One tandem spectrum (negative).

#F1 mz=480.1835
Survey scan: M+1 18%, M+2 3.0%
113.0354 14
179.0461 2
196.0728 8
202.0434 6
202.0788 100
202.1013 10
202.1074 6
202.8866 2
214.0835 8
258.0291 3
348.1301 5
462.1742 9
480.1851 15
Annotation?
No confident formula. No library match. tR 2.1 min. Collision energy 25.

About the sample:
Organism or sample type: Homo sapiens
Acquired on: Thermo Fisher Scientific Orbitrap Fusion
Sample: material: infant stool; clinical group: maternal vitamin D sufficient (25-D >45 ng/mL); extract: methanol; sample source: Infant Stool MS Ionization; chromatography: Reversed phase; Phenomenex Luna C18 (100 mm x 1 mm, 3-micron, 100 angstrom Pore); vitamin d status: High
Title: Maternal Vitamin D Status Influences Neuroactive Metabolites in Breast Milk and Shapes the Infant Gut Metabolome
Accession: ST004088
